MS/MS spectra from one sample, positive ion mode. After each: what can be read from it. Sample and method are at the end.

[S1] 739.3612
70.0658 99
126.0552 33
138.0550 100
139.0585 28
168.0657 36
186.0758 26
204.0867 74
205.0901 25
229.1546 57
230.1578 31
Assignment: Small ions: 168.0657 C8H10NO3+, 138.0550 C7H8NO2+, 126.0552 C6H8NO2+, 70.0658 C4H8N+. No formula scored well. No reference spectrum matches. Eluted at 4.4 min.

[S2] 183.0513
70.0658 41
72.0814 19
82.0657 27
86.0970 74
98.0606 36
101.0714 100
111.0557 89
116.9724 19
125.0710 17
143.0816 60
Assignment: Composition C6H7N4O3+; not identified further. This scan alone may not settle the call. Some main peaks are unassigned, so the spectrum may be mixed. Eluted at 4.6 min.

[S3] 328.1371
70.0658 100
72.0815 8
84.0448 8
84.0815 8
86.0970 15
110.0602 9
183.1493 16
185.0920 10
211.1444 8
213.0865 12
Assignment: Small ions: 110.0602 C6H8NO+, 86.0970 C5H12N+, 84.0815 C5H10N+, 84.0448 C4H6NO+, 72.0815 C4H10N+, 70.0658 C4H8N+. No formula scored well. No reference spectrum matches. Eluted at 4.8 min.

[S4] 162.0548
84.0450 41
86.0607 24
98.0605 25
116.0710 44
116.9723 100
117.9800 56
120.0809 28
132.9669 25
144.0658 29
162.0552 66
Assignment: Composition C9H8NO2+; not identified further. This scan alone may not settle the call. Some main peaks are unassigned, so the spectrum may be mixed. Eluted at 4.1 min.

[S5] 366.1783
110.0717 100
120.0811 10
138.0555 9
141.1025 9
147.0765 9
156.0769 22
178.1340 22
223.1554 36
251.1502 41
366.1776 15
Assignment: Small ions: 156.0769 C6H10N3O2+, 147.0765 C5H11N2O3+, 141.1025 C7H13N2O+, 138.0555 C7H8NO2+, 120.0811 C8H10N+, 110.0717 C5H8N3+. Tentative formulas, best first: C16H24N5O5+ 0.27. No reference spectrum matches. Eluted at 4.7 min.

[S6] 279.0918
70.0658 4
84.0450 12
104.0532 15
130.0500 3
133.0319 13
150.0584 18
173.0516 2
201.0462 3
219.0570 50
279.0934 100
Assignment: Small ions: 84.0450 C4H6NO+, 70.0658 C4H8N+. No formula scored well. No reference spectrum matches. Eluted at 4.7 min.

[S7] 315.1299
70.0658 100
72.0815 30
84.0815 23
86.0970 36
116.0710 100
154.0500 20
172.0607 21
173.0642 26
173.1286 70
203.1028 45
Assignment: C12H19N4O6+; most likely C12H18N4O6 as [M+H]+. No structure assigned. This scan alone may not settle the call. Eluted at 5.0 min.
Assigned peaks: 203.1028 C8H15N2O4+; 173.1286 C8H17N2O2+; 172.0607 C7H10NO4+; 154.0500 C7H8NO3+; 116.0710 C5H10NO2+; 86.0970 C5H12N+; 84.0815 C5H10N+; 72.0815 C4H10N+; 70.0658 C4H8N+

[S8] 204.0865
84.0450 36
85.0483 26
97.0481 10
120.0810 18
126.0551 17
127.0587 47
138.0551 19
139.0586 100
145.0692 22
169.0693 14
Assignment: Composition C8H14NO5+; not identified further. Eluted at 4.2 min.

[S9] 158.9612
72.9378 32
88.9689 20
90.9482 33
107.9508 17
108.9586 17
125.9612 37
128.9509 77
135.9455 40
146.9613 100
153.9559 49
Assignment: Reads as inorganic or metal-containing ion. Eluted at 4.2 min.

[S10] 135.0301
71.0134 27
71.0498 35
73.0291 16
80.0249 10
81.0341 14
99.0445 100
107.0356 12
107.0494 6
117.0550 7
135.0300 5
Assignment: Ion formula probably C5H3N4O+. This ion alone may not settle the call. Some main peaks are unassigned, so the spectrum may be mixed. Eluted at 4.2 min.

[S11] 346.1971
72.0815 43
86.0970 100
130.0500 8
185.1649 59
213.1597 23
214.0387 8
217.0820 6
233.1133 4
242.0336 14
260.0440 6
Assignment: C15H28N3O6+; most likely C15H27N3O6 as [M+H]+. No structure assigned. Eluted at 4.2 min.
Assigned peaks: 233.1133 C9H17N2O5+; 217.0820 C8H13N2O5+; 213.1597 C11H21N2O2+; 185.1649 C10H21N2O+; 130.0500 C5H8NO3+; 86.0970 C5H12N+; 72.0815 C4H10N+
Possible structures for C15H27N3O6 [M+H]+ (probability): Leu-Val-Asp, CC(C)CC(N)C(=O)NC(C(=O)NC(CC(=O)O)C(=O)O)C(C)C 30%; Ile-Val-Asp, CCC(C)C(N)C(=O)NC(C(=O)NC(CC(=O)O)C(=O)O)C(C)C 10%; not listed 60%

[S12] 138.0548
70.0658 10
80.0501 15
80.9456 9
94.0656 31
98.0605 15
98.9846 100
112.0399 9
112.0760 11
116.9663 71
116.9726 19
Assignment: Composition C7H8NO2+; not identified further. Some main peaks are unassigned, so the spectrum may be mixed. Eluted at 4.2 min.

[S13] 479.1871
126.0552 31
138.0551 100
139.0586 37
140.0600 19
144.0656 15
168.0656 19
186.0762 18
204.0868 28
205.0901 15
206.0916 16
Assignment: [M+H-H2O]+ of C19H32N2O13; probably (NAG)(NAM)-None, CC(=O)NC1C(OC2C(CO)OC(O)C(NC(C)=O)C2OC(C)C(=O)O)OC(CO)C(O)C1O or a near isomer. Eluted at 4.1 min.
Assigned peaks: 204.0868 C8H14NO5+; 186.0762 C8H12NO4+; 168.0656 C8H10NO3+; 144.0656 C6H10NO3+; 138.0551 C7H8NO2+; 126.0552 C6H8NO2+
Possible structures (probability): (NAG)(NAM)-None, CC(=O)NC1C(OC2C(CO)OC(O)C(NC(C)=O)C2OC(C)C(=O)O)OC(CO)C(O)C1O as [M+H-H2O]+ 12%; (NAG)(anNAM)-None, CC(=O)NC1C(OC2C3COC(O3)C(NC(C)=O)C2OC(C)C(=O)O)OC(CO)C(O)C1O as [M+H]+ 4%; not listed 84%

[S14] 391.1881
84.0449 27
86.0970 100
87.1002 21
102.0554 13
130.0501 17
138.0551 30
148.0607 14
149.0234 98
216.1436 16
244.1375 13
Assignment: Small ions: 148.0607 C5H10NO4+, 138.0551 C7H8NO2+, 130.0501 C5H8NO3+, 102.0554 C4H8NO2+, 86.0970 C5H12N+, 84.0449 C4H6NO+. No formula scored well. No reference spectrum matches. Eluted at 4.1 min.

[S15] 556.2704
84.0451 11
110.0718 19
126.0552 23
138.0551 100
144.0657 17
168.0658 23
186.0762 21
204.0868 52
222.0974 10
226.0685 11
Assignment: C22H42N3O13+; most likely C22H38N2O13 as [M+NH4]+. No structure assigned. Eluted at 4.4 min.
Assigned peaks: 222.0974 C8H16NO6+; 204.0868 C8H14NO5+; 186.0762 C8H12NO4+; 168.0658 C8H10NO3+; 144.0657 C6H10NO3+; 138.0551 C7H8NO2+; 126.0552 C6H8NO2+; 110.0718 C5H8N3+; 84.0451 C4H6NO+

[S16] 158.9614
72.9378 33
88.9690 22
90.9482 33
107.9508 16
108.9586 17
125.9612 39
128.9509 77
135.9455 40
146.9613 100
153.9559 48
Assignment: Reads as inorganic or metal-containing ion. Eluted at 4.6 min.

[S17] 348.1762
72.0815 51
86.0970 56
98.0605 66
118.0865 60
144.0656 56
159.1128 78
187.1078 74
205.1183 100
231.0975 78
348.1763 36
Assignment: Tentatively CC(C)C(NC(=O)C(CO)NC(=O)CCCC(N)C(=O)O)C(=O)O or a related isomer (C14H25N3O7, [M+H]+). Eluted at 4.1 min.
Assigned peaks: 348.1763 precursor; 231.0975 C9H15N2O5+; 205.1183 C8H17N2O4+; 187.1078 C8H15N2O3+; 159.1128 C7H15N2O2+; 144.0656 C6H10NO3+; 118.0865 C5H12NO2+; 98.0605 C5H8NO+; 86.0970 C5H12N+; 72.0815 C4H10N+
Possible structures for C14H25N3O7 [M+H]+ (probability): CC(C)C(NC(=O)C(CO)NC(=O)CCCC(N)C(=O)O)C(=O)O 55%; CCCC(NC(=O)C(CO)NC(=O)CCCC(N)C(=O)O)C(=O)O 6%; not listed 39%

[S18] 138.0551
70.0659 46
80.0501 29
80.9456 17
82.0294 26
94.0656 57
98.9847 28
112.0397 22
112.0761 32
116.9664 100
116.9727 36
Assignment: Composition C7H8NO2+; not identified further. Eluted at 4.9 min.

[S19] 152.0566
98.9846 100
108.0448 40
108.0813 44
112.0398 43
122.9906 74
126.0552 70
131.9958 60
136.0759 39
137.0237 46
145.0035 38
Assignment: Composition C5H6N5O+; not identified further. This scan alone may not settle the call. Some main peaks are unassigned, so the spectrum may be mixed. Eluted at 4.2 min.

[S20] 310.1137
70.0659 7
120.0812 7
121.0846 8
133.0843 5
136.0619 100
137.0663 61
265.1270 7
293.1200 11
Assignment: Ion formula probably C12H16N5O5+. Eluted at 4.4 min.
Assigned peaks: 136.0619 C5H6N5+; 120.0812 C8H10N+; 70.0659 C4H8N+
Possible structures for C12H15N5O5 [M+H]+ (probability): CC(=O)OCC1OC(n2cnc3c(N)ncnc32)C(O)C1O 16%; CC(=O)Nc1ncnc2c1ncn2C1OC(CO)C(O)C1O 4%; not listed 80%

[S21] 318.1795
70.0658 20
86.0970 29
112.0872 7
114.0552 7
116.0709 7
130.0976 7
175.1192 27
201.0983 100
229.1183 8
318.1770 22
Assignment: Small ions: 130.0976 C5H12N3O+, 116.0709 C5H10NO2+, 114.0552 C5H8NO2+, 112.0872 C5H10N3+, 86.0970 C5H12N+, 70.0658 C4H8N+. No formula scored well. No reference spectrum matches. Eluted at 4.5 min.

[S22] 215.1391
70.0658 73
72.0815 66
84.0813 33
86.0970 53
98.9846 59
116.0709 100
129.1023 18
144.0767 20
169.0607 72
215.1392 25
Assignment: C10H19N2O3+; most likely C10H18N2O3 as [M+H]+. No structure assigned. Eluted at 4.3 min.
Assigned peaks: 215.1392 precursor; 129.1023 C6H13N2O+ loss of C4H6O2; 116.0709 C5H10NO2+ loss of C5H9NO; 86.0970 C5H12N+; 84.0813 C5H10N+; 72.0815 C4H10N+; 70.0658 C4H8N+

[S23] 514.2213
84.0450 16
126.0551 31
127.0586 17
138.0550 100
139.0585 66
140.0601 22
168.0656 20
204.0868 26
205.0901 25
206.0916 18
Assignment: Small ions: 168.0656 C8H10NO3+, 138.0550 C7H8NO2+, 126.0551 C6H8NO2+, 84.0450 C4H6NO+. No formula scored well. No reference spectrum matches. Eluted at 4.4 min.

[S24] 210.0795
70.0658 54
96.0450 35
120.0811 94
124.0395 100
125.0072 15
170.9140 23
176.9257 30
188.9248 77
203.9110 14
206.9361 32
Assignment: Ion formula probably C7H16NO4S+. This scan alone may not settle the call. Eluted at 4.9 min.

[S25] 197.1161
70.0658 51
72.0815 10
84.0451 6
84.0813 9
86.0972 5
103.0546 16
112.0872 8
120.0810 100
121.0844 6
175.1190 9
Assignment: Small ions: 120.0810 C8H10N+, 112.0872 C5H10N3+, 86.0972 C5H12N+, 72.0815 C4H10N+. No formula scored well. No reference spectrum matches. Eluted at 4.8 min.

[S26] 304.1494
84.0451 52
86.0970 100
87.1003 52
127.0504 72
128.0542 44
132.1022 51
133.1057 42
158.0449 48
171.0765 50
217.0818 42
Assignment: Ion formula probably C12H22N3O6+. This scan alone may not settle the call. Eluted at 4.1 min.
Assigned peaks: 217.0818 C8H13N2O5+ loss of C4H9NO; 171.0765 C7H11N2O3+; 158.0449 C6H8NO4+; 132.1022 C6H14NO2+; 127.0504 C5H7N2O2+; 86.0970 C5H12N+; 84.0451 C4H6NO+
Possible structures for C12H21N3O6 [M+H]+ (probability): Asp-Gly-Ile, CCC(C)C(NC(=O)CNC(=O)C(N)CC(=O)O)C(=O)O 9%; Asp-Gly-Leu, CC(C)CC(NC(=O)CNC(=O)C(N)CC(=O)O)C(=O)O 8%; Gly-Asp-Ile, CCC(C)C(NC(=O)C(CC(=O)O)NC(=O)CN)C(=O)O 7%; Gly-Asp-Leu, CC(C)CC(NC(=O)C(CC(=O)O)NC(=O)CN)C(=O)O 4%; not listed 72%

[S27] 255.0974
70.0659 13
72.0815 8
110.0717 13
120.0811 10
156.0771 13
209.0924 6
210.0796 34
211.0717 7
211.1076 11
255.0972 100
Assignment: Precursor loses CO2 to 211.1076, CH2O2 to 209.0924. Small ions: 120.0811 C8H10N+, 110.0717 C5H8N3+, 72.0815 C4H10N+. No formula scored well. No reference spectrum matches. Eluted at 4.9 min.

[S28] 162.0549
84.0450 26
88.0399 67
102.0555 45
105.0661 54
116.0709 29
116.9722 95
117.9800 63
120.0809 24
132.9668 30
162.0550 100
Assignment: Ion formula probably C9H8NO2+. Some main peaks are unassigned, so the spectrum may be mixed. Eluted at 4.5 min.

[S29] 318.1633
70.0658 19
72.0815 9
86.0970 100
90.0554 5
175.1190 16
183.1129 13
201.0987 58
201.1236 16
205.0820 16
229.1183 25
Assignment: Small ions: 86.0970 C5H12N+, 72.0815 C4H10N+, 70.0658 C4H8N+. No formula scored well. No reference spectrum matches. Eluted at 4.3 min.

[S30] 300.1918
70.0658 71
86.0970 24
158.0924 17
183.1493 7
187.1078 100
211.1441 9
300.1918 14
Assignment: C14H26N3O4+; most likely C14H25N3O4 as [M+H]+. No structure assigned. Likely class: Carboxylic acids and derivatives. Eluted at 5.0 min.
Assigned peaks: 300.1918 precursor; 211.1441 C11H19N2O2+ loss of C3H7NO2; 187.1078 C8H15N2O3+; 183.1493 C10H19N2O+; 158.0924 C6H12N3O2+; 86.0970 C5H12N+; 70.0658 C4H8N+
Possible structures for C14H25N3O4 [M+H]+ (probability): Ile-Pro-Ala, CCC(C)C(N)C(=O)N1CCCC1C(=O)NC(C)C(=O)O 16%; Leu-Pro-Ala, CC(C)CC(N)C(=O)N1CCCC1C(=O)NC(C)C(=O)O 11%; not listed 73%

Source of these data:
Sample origin: Streptomyces clavuligerus
MS platform: Q Exactive
Extract: methanol
Genotype: nocE overexpression
Data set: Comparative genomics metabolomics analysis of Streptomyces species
